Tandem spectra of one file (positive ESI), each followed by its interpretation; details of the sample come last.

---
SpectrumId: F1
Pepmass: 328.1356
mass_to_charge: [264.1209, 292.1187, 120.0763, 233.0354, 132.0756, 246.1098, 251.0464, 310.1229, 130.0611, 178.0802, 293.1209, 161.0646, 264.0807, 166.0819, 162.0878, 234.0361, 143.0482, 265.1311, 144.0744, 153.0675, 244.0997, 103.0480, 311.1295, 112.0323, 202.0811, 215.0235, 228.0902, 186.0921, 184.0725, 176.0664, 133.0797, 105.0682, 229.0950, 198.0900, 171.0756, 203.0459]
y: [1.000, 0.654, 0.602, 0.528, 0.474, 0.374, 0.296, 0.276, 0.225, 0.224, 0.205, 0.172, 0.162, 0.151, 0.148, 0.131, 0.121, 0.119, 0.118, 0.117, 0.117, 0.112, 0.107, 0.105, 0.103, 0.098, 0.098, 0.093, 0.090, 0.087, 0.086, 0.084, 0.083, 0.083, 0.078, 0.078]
Best ion formula, uncertain: C15H22NO7+. This scan alone may not settle the call. Retention 0.5 min.

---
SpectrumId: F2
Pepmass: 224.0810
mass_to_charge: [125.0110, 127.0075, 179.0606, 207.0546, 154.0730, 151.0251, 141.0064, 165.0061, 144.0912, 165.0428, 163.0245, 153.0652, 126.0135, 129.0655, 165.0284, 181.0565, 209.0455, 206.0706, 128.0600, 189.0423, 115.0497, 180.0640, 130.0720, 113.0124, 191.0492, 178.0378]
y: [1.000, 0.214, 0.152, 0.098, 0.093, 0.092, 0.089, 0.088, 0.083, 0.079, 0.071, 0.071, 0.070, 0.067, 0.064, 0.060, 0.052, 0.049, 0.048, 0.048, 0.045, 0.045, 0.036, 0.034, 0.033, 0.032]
Best ion formula, uncertain: C12H15ClNO+. This scan alone may not settle the call. Some main peaks are unassigned, so the spectrum may be mixed. Retention 2.8 min.

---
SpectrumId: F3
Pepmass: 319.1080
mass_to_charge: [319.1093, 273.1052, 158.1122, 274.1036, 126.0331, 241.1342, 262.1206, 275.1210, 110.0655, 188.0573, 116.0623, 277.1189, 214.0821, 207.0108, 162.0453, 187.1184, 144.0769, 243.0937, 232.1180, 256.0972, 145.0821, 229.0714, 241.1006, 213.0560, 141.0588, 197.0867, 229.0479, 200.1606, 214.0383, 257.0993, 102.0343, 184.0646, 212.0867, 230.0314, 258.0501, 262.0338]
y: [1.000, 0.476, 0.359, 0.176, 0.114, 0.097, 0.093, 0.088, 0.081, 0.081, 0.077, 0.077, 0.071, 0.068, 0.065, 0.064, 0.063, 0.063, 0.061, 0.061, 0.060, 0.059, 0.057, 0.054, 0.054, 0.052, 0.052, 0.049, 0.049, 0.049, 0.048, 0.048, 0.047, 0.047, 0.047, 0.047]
By mass alone: 102.0343 C7H4N+. Ranked ion formulas (unconfirmed): C16H19N2O3S+, score 0.24. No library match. Retention 2.9 min.

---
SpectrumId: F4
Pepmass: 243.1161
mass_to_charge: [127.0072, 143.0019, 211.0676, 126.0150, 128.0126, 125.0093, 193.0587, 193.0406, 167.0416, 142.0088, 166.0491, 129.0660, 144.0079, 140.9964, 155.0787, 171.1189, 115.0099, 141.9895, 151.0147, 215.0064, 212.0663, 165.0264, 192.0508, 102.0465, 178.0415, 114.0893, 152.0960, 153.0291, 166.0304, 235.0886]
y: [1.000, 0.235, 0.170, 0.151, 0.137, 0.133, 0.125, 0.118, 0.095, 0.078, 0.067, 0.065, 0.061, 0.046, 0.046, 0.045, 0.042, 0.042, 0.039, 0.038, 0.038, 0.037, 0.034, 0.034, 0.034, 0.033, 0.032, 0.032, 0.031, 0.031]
Ranked ion formulas (unconfirmed): C11H19N2O2S+, score 0.16. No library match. Retention 3.0 min.

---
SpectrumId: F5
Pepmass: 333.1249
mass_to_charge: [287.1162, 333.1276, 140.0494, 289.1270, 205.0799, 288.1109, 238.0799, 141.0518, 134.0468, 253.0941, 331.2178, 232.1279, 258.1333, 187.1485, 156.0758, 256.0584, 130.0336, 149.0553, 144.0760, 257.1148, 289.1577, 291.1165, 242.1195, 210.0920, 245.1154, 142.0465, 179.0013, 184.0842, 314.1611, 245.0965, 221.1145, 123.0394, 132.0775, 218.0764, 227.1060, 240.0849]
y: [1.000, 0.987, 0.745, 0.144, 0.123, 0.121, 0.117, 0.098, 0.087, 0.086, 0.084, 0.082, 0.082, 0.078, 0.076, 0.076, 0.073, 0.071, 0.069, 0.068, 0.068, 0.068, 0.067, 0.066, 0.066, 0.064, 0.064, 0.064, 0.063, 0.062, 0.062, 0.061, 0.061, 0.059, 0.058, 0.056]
Best ion formula, uncertain: C17H21N2O3S+. This scan alone may not settle the call. Retention 3.0 min.

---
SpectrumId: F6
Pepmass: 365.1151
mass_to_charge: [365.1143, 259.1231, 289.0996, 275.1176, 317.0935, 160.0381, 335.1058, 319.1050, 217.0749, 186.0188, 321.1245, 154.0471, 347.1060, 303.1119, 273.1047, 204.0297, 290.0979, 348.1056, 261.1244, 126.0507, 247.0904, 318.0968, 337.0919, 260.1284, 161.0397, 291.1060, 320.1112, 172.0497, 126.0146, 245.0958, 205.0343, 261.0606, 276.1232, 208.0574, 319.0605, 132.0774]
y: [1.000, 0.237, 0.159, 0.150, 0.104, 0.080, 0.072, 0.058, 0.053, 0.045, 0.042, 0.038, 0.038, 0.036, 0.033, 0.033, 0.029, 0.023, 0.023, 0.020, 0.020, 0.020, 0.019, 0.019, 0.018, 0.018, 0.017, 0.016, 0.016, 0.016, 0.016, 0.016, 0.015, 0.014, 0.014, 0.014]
Precursor loses H2O to 347.1060, CH2O to 335.1058, CO2 to 321.1245. No formula scored well. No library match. Retention 3.0 min.

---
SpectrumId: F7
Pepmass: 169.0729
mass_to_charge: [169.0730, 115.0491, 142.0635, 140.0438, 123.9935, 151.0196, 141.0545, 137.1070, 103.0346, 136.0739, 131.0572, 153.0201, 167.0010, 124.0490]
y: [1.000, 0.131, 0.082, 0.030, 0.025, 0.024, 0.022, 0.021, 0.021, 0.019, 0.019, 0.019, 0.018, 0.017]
By mass alone: 115.0491 C4H7N2O2+. No formula scored well. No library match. Retention 3.1 min.

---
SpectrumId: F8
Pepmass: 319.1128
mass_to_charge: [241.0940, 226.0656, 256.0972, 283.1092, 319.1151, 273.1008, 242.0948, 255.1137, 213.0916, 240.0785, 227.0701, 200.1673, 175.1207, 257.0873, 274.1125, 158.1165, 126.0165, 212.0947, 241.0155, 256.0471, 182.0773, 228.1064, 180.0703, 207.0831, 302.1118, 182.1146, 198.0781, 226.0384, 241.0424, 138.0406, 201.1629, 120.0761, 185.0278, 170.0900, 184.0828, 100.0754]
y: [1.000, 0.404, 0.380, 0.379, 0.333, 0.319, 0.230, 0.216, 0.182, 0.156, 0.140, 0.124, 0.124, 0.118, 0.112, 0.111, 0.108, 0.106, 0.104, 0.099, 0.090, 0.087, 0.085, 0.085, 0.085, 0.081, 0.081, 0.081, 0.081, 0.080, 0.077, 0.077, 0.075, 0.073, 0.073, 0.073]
Best ion formula, uncertain: C15H20NaO6+. This ion alone may not settle the call. Some main peaks are unassigned, so the spectrum may be mixed. Retention 3.1 min.

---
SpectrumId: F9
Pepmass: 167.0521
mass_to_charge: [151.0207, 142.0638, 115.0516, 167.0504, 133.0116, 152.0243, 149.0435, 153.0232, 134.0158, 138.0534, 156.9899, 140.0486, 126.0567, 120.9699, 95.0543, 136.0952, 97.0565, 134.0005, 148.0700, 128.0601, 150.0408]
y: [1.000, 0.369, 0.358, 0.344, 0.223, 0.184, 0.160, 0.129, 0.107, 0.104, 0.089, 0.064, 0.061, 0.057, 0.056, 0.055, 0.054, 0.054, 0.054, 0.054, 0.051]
Best ion formula, uncertain: C4H8N4NaO2+. This ion alone may not settle the call. Some main peaks are unassigned, so the spectrum may be mixed. Retention 3.1 min.

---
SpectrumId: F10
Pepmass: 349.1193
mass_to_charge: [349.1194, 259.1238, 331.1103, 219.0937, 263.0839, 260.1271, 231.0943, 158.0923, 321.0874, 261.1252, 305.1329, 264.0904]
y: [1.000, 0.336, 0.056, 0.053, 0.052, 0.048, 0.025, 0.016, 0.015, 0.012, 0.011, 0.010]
Precursor loses H2O to 331.1103. Ranked ion formulas (unconfirmed): C17H21N2O4S+, score 0.65. If right, neutral C17H20N2O4S, [M+H]+. Assuming C17H21N2O4S+: main product ions: 331.1103 C17H19N2O3S+, 321.0874 C15H17N2O4S+, 263.0839 C13H15N2O2S+, 231.0943 C13H15N2S+, 219.0937 C12H15N2S+. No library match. Retention 3.2 min.

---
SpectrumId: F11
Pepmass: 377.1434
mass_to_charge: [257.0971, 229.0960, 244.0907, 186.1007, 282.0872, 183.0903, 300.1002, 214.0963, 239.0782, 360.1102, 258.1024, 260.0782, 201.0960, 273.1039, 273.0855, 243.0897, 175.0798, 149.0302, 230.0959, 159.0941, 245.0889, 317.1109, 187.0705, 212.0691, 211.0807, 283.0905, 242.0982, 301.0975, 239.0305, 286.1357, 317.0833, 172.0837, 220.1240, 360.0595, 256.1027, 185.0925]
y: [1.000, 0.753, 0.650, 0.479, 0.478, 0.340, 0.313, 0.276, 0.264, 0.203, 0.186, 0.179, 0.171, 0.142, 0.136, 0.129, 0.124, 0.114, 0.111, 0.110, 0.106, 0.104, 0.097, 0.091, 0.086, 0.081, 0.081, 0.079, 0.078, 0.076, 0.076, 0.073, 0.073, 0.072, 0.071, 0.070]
Best ion formula, uncertain: C17H21N4O6+. Class: Pteridines and derivatives. This scan alone may not settle the call. Retention 3.2 min.
Annotated peaks: 317.1109: C16H17N2O5+; 300.1002: C15H14N3O4+; 282.0872: C15H12N3O3+; 273.0855: C14H13N2O4+; 244.0907: C9H14N3O5+; 239.0782: C9H11N4O4+; 239.0305: C9H7N2O6+; 229.0960: C13H13N2O2+; 214.0963: C12H12N3O+; 212.0691: C13H10NO2+; 211.0807: C8H11N4O3+; 201.0960: C7H13N4O3+; 187.0705: C7H11N2O4+; 186.1007: C11H12N3+; 183.0903: C12H11N2+

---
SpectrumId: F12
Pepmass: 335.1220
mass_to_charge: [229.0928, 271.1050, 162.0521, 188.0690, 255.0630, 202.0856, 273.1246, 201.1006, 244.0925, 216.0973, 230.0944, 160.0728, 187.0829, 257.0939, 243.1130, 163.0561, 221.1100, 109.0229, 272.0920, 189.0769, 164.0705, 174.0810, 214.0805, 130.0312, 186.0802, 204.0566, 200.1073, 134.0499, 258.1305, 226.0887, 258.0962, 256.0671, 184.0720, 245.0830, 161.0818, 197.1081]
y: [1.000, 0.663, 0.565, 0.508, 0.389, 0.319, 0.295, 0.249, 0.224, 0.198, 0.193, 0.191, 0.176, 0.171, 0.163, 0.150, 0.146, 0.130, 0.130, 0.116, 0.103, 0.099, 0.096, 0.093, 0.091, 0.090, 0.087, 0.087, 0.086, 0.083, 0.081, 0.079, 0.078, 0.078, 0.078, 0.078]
Precursor loses CH2O2 + H2O to 271.1050. Ranked ion formulas (unconfirmed): C16H19N2O6+, score 0.50. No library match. Retention 3.5 min.

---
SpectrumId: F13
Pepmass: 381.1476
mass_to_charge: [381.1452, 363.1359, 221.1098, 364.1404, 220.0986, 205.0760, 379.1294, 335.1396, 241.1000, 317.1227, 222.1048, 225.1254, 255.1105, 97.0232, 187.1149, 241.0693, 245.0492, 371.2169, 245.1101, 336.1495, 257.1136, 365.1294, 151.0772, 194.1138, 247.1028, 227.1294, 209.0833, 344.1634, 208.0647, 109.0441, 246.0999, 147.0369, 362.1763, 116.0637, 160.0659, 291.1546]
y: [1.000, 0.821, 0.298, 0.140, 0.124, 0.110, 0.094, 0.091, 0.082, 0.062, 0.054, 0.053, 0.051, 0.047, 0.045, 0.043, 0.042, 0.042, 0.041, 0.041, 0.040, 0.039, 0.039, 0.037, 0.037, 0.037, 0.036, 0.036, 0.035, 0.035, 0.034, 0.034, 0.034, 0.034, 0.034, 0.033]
Precursor loses H2O to 363.1359. Ranked ion formulas (unconfirmed): C18H25N2O5S+, score 0.67. If right, neutral C18H24N2O5S, [M+H]+. Assuming C18H25N2O5S+: fragments: 363.1359 C18H23N2O4S+, 335.1396 C17H23N2O3S+, 291.1546 C16H23N2OS+, 255.1105 C15H15N2O2+, 245.1101 C14H17N2S+, 245.0492 C10H13O5S+, 241.1000 C11H17N2O2S+, 241.0693 C15H13OS+, 221.1098 C12H17N2S+, 220.0986 C9H18NO3S+, 209.0833 C8H17O4S+, 208.0647 C7H14NO4S+, 205.0760 C14H9N2+, 187.1149 C10H19OS+, 151.0772 C6H15O2S+, 109.0441 C2H9N2OS+. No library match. Retention 3.5 min.

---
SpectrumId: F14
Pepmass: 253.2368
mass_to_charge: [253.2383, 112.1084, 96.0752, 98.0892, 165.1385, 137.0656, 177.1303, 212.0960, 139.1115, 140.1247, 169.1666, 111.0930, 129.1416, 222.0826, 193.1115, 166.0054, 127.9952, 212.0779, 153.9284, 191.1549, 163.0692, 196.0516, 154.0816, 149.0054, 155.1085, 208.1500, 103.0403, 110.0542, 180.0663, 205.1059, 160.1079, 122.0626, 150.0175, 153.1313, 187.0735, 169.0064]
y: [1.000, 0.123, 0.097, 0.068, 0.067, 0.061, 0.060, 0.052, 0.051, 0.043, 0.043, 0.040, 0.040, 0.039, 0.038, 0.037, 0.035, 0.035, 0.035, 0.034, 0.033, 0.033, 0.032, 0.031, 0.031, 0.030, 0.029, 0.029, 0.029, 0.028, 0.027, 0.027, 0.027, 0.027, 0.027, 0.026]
By mass alone: 165.1385 C10H17N2+. No formula scored well. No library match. Retention 3.5 min.

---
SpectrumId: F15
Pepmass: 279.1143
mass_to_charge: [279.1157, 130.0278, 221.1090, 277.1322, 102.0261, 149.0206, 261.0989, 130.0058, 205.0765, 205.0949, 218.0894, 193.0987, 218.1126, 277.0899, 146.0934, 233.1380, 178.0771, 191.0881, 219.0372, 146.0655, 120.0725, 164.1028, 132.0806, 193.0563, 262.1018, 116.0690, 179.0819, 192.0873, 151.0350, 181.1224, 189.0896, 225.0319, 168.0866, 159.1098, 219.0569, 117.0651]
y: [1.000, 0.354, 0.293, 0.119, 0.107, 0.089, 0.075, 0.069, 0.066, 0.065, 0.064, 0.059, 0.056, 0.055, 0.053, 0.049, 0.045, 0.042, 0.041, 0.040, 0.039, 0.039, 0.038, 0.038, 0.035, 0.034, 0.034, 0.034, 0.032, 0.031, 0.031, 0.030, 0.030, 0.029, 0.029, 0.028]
By mass alone: 132.0806 C9H10N+, 116.0690 C5H10NO2+. No formula scored well. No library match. Retention 3.6 min.

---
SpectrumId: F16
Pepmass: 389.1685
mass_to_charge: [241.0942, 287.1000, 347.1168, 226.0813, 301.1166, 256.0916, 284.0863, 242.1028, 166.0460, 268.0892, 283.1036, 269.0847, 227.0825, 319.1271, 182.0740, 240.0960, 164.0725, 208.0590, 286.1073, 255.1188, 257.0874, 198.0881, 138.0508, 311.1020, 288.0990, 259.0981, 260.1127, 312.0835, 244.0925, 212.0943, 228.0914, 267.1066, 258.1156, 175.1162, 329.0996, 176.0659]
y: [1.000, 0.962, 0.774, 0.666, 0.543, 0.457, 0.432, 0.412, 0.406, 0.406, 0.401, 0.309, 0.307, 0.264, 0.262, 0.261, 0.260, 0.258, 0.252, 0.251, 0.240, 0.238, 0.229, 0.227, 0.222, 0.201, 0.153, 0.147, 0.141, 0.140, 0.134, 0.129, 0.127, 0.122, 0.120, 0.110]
Best ion formula, uncertain: C20H25N2O6+. This scan alone may not settle the call. Retention 3.7 min.
Annotated peaks: 329.0996: C18H17O6+; 319.1271: C16H19N2O5+; 312.0835: C17H14NO5+; 311.1020: C17H15N2O4+; 301.1166: C16H17N2O4+; 287.1000: C15H15N2O4+; 286.1073: C16H16NO4+; 260.1127: C11H18NO6+; 242.1028: C11H16NO5+; 208.0590: C10H10NO4+

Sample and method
Source given for the study: animalia
Acquired on: maXis
Preparation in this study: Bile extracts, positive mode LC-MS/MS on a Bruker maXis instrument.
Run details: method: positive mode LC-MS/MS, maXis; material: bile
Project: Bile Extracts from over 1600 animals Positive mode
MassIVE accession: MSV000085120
